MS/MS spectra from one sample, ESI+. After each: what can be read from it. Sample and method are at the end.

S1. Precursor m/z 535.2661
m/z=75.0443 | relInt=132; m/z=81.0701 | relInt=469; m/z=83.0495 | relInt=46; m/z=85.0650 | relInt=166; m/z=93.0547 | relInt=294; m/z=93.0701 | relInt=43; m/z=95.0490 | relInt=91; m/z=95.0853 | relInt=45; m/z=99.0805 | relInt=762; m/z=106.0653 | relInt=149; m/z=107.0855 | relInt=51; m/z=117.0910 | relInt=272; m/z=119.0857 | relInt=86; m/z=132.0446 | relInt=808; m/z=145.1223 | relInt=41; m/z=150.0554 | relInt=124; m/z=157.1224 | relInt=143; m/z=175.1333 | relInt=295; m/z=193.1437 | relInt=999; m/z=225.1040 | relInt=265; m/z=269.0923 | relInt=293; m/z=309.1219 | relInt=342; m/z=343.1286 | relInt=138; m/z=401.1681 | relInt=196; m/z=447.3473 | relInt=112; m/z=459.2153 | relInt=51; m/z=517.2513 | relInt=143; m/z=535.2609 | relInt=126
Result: By mass alone: 157.1224 C9H17O2+, 119.0857 C9H11+, 117.0910 C6H13O2+, 107.0855 C8H11+, 106.0653 C7H8N+, 99.0805 C6H11O+, 95.0490 C6H7O+, 93.0547 C3H9O3+, 85.0650 C5H9O+, 81.0701 C6H9+, 75.0443 C3H7O2+. RT 7.1 min.

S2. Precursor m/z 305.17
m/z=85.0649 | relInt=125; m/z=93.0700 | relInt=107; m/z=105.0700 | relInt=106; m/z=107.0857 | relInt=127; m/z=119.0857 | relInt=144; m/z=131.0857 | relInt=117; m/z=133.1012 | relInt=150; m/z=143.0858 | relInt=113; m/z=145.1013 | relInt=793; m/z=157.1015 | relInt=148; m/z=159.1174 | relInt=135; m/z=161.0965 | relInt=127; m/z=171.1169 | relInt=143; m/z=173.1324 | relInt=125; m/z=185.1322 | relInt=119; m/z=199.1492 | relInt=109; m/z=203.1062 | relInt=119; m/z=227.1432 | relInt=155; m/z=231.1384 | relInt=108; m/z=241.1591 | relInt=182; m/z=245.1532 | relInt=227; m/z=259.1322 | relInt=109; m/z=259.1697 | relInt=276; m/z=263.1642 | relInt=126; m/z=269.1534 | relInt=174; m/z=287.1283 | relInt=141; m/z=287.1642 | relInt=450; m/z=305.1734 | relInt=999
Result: Reads as calcium adduct ion (CaC13H31NO2S+). (p = 0.53). RT 7.1 min.

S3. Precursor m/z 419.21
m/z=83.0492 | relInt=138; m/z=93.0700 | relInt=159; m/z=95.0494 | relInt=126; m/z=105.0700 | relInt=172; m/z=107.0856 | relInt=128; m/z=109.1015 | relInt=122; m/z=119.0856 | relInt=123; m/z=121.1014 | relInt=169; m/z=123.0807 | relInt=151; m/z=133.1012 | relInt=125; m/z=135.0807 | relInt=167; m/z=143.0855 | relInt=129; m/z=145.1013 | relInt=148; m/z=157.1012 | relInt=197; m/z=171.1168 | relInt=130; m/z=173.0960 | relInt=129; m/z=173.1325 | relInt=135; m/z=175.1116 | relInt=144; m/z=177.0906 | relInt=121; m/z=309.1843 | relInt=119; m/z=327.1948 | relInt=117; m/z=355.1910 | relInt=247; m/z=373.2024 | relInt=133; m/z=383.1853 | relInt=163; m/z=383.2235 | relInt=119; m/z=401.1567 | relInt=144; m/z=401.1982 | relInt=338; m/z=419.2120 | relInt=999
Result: By mass alone: 173.1325 C13H17+, 171.1168 C13H15+, 143.0855 C11H11+, 135.0807 C9H11O+, 123.0807 C8H11O+, 121.1014 C9H13+, 119.0856 C9H11+, 109.1015 C8H13+, 107.0856 C8H11+, 105.0700 C8H9+, 95.0494 C6H7O+, 93.0700 C7H9+, 83.0492 C5H7O+. RT 7.1 min.

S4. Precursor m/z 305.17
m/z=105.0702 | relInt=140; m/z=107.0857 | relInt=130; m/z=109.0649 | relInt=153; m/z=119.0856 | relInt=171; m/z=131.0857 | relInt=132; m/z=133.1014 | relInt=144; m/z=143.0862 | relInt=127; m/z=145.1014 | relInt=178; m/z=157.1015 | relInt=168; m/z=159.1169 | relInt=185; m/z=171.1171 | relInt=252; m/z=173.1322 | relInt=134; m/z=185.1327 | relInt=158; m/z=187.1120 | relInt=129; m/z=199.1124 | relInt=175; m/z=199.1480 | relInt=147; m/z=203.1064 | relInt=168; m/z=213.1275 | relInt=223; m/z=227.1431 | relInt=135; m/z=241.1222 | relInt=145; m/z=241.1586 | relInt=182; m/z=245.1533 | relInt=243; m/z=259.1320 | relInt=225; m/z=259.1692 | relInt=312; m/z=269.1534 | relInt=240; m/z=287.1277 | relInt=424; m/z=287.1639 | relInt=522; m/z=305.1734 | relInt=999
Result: By mass alone: 171.1171 C13H15+, 159.1169 C12H15+, 143.0862 C11H11+, 131.0857 C10H11+, 119.0856 C9H11+, 109.0649 C7H9O+, 107.0857 C8H11+, 105.0702 C8H9+. RT 7.0 min.

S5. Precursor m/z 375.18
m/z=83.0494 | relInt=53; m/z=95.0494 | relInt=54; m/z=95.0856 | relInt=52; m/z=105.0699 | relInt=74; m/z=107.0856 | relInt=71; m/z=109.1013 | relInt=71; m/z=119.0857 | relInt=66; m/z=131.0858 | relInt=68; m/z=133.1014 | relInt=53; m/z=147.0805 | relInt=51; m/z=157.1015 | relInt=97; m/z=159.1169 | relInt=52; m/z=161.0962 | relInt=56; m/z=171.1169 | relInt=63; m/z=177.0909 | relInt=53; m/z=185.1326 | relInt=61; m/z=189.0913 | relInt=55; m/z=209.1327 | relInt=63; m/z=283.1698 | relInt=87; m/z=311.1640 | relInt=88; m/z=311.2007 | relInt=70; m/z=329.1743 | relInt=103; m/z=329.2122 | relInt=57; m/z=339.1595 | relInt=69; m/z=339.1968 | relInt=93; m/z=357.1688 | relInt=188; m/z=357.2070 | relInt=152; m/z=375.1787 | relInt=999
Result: By mass alone: 171.1169 C13H15+, 159.1169 C12H15+, 131.0858 C10H11+, 119.0857 C9H11+, 109.1013 C8H13+, 107.0856 C8H11+, 105.0699 C8H9+, 95.0856 C7H11+, 95.0494 C6H7O+, 83.0494 C5H7O+. RT 7.2 min.

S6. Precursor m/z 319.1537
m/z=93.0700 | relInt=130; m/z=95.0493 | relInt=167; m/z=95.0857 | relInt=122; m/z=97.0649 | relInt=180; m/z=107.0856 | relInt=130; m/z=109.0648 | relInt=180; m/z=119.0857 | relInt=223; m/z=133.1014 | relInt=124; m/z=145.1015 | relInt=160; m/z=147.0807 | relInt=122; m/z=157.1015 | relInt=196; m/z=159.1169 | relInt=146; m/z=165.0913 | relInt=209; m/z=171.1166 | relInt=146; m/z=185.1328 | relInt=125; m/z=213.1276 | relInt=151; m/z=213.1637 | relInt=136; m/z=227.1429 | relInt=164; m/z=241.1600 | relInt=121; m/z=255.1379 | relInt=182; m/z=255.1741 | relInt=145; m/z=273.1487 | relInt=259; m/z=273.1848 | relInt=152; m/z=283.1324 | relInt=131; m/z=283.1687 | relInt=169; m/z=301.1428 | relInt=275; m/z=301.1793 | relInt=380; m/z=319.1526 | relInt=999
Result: By mass alone: 171.1166 C13H15+, 159.1169 C12H15+, 119.0857 C9H11+, 109.0648 C7H9O+, 107.0856 C8H11+, 97.0649 C6H9O+, 95.0857 C7H11+, 95.0493 C6H7O+, 93.0700 C7H9+. RT 7.1 min.

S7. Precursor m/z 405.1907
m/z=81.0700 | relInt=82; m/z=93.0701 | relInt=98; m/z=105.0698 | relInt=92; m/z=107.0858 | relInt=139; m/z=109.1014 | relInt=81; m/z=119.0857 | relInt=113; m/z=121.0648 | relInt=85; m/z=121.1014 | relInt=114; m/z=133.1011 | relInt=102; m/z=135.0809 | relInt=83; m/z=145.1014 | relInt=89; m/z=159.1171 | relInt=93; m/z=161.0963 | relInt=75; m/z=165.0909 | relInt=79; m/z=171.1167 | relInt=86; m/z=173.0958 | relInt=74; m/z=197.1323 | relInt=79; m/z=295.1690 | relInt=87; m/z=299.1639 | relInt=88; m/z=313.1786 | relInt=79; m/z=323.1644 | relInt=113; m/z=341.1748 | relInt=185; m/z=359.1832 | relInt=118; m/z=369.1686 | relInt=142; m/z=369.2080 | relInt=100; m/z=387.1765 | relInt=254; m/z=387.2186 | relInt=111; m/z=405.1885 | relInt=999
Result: By mass alone: 171.1167 C13H15+, 159.1171 C12H15+, 135.0809 C9H11O+, 121.1014 C9H13+, 121.0648 C8H9O+, 119.0857 C9H11+, 109.1014 C8H13+, 107.0858 C8H11+, 105.0698 C8H9+, 93.0701 C7H9+, 81.0700 C6H9+. RT 7.3 min.

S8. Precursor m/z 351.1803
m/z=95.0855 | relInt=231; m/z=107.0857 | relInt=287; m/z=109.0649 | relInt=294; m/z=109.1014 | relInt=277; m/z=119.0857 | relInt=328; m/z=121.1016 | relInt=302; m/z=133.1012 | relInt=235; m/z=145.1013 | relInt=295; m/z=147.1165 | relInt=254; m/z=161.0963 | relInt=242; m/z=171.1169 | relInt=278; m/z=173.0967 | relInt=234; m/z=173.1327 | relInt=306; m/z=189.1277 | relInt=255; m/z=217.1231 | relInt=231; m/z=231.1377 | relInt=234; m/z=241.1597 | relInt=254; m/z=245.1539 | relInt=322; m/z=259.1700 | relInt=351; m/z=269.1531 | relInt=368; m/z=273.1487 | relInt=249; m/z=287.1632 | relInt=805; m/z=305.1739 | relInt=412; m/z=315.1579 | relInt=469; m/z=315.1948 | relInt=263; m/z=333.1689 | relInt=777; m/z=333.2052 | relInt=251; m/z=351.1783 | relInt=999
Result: By mass alone: 173.1327 C13H17+, 171.1169 C13H15+, 147.1165 C11H15+, 121.1016 C9H13+, 119.0857 C9H11+, 109.1014 C8H13+, 109.0649 C7H9O+, 107.0857 C8H11+, 95.0855 C7H11+. RT 7.2 min.

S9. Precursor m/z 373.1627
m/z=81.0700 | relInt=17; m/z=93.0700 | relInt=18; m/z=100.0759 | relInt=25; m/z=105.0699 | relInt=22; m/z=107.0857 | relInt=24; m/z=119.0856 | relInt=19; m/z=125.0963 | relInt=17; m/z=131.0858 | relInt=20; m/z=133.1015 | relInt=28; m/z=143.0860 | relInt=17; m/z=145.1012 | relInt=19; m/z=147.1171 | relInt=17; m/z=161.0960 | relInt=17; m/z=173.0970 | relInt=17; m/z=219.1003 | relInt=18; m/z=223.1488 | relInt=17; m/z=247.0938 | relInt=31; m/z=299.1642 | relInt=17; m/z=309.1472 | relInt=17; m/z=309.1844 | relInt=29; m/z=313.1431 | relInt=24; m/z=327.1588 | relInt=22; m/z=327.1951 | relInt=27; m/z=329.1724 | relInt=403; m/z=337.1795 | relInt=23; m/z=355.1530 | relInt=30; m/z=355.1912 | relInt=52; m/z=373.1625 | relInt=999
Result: By mass alone: 107.0857 C8H11+, 105.0699 C8H9+, 100.0759 C5H10NO+. RT 7.0 min.

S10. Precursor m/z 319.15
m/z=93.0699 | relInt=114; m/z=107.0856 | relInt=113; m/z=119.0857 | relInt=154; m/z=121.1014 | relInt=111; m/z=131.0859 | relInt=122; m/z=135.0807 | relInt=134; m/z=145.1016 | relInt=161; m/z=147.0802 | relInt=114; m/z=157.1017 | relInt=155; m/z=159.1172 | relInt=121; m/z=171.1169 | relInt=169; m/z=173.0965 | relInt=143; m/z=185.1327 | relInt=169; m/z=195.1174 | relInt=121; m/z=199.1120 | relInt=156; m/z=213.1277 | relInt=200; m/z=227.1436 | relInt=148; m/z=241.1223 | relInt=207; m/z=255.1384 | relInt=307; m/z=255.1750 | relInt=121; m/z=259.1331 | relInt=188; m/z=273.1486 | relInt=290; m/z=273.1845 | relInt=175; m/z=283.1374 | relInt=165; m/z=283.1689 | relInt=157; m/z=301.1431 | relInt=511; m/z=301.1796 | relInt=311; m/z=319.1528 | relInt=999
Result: By mass alone: 159.1172 C12H15+, 135.0807 C9H11O+, 131.0859 C10H11+, 121.1014 C9H13+, 119.0857 C9H11+, 107.0856 C8H11+, 93.0699 C7H9+. RT 7.0 min.

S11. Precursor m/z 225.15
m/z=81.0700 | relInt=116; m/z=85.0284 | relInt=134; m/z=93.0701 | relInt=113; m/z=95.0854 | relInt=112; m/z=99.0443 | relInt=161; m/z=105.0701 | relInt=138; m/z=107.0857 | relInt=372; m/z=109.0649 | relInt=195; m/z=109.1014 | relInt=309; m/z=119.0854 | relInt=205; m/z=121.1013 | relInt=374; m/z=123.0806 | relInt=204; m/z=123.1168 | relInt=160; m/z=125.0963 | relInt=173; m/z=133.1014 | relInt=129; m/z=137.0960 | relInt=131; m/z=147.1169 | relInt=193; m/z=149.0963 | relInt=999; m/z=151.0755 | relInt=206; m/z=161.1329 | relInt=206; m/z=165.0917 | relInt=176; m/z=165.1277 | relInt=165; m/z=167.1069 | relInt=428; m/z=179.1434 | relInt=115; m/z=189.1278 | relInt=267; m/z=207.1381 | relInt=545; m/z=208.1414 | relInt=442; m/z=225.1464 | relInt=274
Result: By mass alone: 165.1277 C11H17O+, 165.0917 C10H13O2+, 161.1329 C12H17+, 149.0963 C10H13O+, 147.1169 C11H15+, 137.0960 C9H13O+, 125.0963 C8H13O+, 123.1168 C9H15+, 123.0806 C8H11O+, 121.1013 C9H13+, 119.0854 C9H11+, 109.1014 C8H13+, 109.0649 C7H9O+, 107.0857 C8H11+, 105.0701 C8H9+, 99.0443 C5H7O2+, 95.0854 C7H11+, 93.0701 C7H9+, 85.0284 C4H5O2+, 81.0700 C6H9+. RT 7.1 min.

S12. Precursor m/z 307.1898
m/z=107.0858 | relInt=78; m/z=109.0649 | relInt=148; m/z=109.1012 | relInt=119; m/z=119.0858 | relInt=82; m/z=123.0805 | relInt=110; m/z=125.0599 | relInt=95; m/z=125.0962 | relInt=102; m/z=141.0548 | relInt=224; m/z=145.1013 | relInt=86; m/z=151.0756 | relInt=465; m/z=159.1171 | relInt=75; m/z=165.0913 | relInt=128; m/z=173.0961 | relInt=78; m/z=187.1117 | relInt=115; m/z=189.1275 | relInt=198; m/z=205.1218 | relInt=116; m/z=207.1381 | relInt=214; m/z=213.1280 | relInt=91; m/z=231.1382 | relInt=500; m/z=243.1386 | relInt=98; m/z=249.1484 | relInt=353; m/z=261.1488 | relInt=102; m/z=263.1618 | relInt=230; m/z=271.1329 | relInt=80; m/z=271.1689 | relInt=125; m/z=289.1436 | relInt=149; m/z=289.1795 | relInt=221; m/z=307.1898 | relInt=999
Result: By mass alone: 159.1171 C12H15+, 141.0548 C7H9O3+, 125.0962 C8H13O+, 125.0599 C7H9O2+, 123.0805 C8H11O+, 119.0858 C9H11+, 109.1012 C8H13+, 109.0649 C7H9O+, 107.0858 C8H11+. RT 7.0 min.

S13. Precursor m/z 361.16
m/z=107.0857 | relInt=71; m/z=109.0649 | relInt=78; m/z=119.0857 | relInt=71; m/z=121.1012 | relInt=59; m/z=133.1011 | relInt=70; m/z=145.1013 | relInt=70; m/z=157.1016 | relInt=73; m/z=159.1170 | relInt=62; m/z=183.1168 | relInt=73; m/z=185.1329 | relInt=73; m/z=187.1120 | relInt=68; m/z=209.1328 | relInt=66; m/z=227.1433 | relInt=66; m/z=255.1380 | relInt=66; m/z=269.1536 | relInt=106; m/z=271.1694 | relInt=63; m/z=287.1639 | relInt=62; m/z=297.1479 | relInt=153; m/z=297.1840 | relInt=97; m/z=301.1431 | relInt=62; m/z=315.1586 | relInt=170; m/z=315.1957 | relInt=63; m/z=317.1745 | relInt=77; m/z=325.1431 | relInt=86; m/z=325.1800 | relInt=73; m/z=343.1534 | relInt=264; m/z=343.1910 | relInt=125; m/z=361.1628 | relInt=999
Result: Reads as calcium adduct ion (CaC15H31NO4S+). (p = 0.56). RT 7.0 min.

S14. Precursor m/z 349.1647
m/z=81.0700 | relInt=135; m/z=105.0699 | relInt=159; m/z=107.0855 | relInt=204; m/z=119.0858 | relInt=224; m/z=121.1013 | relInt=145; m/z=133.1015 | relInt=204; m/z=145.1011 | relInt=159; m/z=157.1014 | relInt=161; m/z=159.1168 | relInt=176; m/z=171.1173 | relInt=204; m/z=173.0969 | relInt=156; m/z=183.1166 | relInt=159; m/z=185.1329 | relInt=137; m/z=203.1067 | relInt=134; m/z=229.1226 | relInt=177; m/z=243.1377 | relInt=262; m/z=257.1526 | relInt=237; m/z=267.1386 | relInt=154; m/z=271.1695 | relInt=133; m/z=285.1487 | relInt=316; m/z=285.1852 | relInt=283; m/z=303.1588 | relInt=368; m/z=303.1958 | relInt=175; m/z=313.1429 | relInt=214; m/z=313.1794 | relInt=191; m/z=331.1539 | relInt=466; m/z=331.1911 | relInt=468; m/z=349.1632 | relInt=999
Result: By mass alone: 171.1173 C13H15+, 159.1168 C12H15+, 121.1013 C9H13+, 119.0858 C9H11+, 107.0855 C8H11+, 105.0699 C8H9+, 81.0700 C6H9+. RT 7.0 min.

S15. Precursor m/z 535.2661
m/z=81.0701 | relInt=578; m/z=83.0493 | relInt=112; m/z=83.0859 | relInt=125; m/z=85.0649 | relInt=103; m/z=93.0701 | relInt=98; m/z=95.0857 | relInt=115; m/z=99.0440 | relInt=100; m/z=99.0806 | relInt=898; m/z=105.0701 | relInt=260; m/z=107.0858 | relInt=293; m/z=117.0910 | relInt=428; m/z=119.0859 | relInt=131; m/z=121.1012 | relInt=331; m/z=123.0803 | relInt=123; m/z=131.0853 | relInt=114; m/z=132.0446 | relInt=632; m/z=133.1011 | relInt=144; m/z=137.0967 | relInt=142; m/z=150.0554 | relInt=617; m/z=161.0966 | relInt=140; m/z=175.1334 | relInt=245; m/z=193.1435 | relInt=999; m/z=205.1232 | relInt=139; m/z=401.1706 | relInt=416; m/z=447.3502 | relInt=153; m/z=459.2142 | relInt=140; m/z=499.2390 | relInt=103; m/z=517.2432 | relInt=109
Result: By mass alone: 137.0967 C9H13O+, 131.0853 C10H11+, 123.0803 C8H11O+, 121.1012 C9H13+, 119.0859 C9H11+, 117.0910 C6H13O2+, 107.0858 C8H11+, 105.0701 C8H9+, 99.0806 C6H11O+, 99.0440 C5H7O2+, 95.0857 C7H11+, 93.0701 C7H9+, 85.0649 C5H9O+, 83.0859 C6H11+, 83.0493 C5H7O+, 81.0701 C6H9+. RT 7.2 min.

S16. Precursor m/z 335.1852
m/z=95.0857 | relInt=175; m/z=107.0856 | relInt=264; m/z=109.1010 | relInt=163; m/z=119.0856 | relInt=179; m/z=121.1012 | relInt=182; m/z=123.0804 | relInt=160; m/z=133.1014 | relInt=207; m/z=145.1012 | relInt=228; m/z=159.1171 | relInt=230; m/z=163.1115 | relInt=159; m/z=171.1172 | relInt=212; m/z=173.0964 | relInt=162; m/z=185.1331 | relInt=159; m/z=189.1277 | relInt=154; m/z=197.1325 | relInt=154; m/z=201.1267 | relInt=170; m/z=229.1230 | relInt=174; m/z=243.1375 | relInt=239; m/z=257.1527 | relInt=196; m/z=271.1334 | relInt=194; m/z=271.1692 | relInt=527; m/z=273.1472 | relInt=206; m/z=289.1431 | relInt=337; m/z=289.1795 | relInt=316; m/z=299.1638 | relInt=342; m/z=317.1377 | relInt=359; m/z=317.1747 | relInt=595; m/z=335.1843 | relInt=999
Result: By mass alone: 171.1172 C13H15+, 159.1171 C12H15+, 123.0804 C8H11O+, 121.1012 C9H13+, 119.0856 C9H11+, 109.1010 C8H13+, 107.0856 C8H11+, 95.0857 C7H11+. RT 7.1 min.

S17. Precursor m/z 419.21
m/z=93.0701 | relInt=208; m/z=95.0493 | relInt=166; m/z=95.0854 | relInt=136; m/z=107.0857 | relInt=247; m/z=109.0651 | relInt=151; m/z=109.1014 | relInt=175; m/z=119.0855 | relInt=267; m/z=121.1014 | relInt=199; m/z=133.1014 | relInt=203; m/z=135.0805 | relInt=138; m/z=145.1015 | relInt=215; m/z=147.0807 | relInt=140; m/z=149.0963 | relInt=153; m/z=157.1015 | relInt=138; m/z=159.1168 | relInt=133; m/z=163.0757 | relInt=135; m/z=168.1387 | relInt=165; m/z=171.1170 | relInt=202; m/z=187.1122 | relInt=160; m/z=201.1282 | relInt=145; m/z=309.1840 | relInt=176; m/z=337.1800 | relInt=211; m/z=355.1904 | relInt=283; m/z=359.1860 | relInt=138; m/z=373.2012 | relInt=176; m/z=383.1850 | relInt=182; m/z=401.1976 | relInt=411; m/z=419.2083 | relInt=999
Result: By mass alone: 171.1170 C13H15+, 168.1387 C10H18NO+, 159.1168 C12H15+, 149.0963 C10H13O+, 135.0805 C9H11O+, 121.1014 C9H13+, 119.0855 C9H11+, 109.1014 C8H13+, 109.0651 C7H9O+, 107.0857 C8H11+, 95.0854 C7H11+, 95.0493 C6H7O+, 93.0701 C7H9+. RT 7.2 min.

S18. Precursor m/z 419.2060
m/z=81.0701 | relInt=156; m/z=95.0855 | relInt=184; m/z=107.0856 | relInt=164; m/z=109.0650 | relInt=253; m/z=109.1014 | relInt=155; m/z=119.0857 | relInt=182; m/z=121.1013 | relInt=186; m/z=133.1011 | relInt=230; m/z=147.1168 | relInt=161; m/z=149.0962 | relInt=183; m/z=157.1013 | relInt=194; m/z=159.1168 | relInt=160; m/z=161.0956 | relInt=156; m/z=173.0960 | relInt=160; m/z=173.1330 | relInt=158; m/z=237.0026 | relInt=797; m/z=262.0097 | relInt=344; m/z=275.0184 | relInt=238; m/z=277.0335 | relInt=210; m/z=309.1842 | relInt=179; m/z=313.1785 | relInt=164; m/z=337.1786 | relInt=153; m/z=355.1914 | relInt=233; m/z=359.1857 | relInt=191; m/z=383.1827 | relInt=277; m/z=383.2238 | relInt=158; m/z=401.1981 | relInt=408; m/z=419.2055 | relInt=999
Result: By mass alone: 173.1330 C13H17+, 159.1168 C12H15+, 149.0962 C10H13O+, 147.1168 C11H15+, 121.1013 C9H13+, 119.0857 C9H11+, 109.1014 C8H13+, 109.0650 C7H9O+, 107.0856 C8H11+, 95.0855 C7H11+, 81.0701 C6H9+. RT 7.4 min.

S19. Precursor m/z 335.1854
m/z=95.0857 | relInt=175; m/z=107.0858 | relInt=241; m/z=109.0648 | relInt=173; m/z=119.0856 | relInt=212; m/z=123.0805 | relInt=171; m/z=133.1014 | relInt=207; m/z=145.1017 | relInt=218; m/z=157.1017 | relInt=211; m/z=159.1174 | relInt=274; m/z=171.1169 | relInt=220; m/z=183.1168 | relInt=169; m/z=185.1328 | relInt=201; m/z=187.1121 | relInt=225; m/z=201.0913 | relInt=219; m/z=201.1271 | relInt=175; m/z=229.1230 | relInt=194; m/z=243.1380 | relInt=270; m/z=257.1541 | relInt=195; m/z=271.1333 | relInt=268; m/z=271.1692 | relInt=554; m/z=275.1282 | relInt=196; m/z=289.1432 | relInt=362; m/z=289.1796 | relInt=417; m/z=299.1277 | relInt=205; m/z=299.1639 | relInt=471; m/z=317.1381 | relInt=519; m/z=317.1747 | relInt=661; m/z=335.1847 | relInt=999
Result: By mass alone: 171.1169 C13H15+, 159.1174 C12H15+, 123.0805 C8H11O+, 119.0856 C9H11+, 109.0648 C7H9O+, 107.0858 C8H11+, 95.0857 C7H11+. RT 6.9 min.

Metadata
Source given for the study: environmental samples
Acquired on: Q Exactive
Preparation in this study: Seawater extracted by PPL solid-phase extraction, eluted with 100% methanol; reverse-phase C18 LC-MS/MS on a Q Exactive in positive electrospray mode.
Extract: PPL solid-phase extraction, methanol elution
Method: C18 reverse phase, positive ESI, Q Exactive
Material: seawater dissolved organic matter
Latitude and longitude as deposited: 34.85 N, 121.48 W
Dataset: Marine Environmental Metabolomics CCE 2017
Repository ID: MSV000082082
